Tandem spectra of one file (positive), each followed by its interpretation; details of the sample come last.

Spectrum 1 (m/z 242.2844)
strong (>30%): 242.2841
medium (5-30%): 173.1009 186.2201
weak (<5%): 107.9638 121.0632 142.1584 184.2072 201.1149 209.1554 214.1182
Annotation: Composition C16H36N+; not identified further. tR 595 s.

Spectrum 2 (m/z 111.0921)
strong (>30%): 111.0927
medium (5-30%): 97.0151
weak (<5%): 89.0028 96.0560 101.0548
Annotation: Ion formula probably C6H11N2+. tR 595 s.

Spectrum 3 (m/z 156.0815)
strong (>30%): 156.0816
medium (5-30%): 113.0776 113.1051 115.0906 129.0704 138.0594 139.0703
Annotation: Ion formula probably C11H10N+. This scan alone may not settle the call. tR 596 s.

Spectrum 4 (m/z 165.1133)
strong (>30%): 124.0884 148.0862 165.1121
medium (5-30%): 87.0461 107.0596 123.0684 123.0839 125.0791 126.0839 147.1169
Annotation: Composition C8H13N4+; not identified further. This scan alone may not settle the call. tR 597 s.

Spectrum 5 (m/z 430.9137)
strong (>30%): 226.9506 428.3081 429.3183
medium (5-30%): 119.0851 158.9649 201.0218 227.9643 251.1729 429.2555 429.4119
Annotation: Likely inorganic or metal-containing ion. This scan alone may not settle the call. (p = 0.73). tR 597 s.

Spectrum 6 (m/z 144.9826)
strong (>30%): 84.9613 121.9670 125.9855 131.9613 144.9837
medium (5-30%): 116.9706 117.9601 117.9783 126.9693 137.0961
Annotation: Ion formula probably C5H2N2NaS+. This scan alone may not settle the call. Much of the strong signal is not assigned to this ion. tR 598 s.

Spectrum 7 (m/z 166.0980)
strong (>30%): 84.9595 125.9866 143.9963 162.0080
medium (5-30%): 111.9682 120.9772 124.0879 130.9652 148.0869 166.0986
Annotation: Ion formula probably C8H12N3O+. This scan alone may not settle the call. Much of the strong signal is not assigned to this ion. tR 599 s.

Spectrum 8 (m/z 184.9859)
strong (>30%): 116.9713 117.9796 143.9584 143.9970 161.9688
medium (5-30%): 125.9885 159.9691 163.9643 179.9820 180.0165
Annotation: Likely inorganic or metal-containing ion. This scan alone may not settle the call. (p = 0.75). tR 600 s.

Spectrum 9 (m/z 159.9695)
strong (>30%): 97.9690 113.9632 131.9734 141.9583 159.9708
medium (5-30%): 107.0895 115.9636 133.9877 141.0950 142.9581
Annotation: Ion formula probably C4H2NO4S+. This scan alone may not settle the call. tR 600 s.

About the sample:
Listed for the study as a whole: Homo sapiens, environmental samples
Acquired on: maXis
Preparation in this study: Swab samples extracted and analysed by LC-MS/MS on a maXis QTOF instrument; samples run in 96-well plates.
Material: house floor surface
Title: Amazon skin and environmental samples
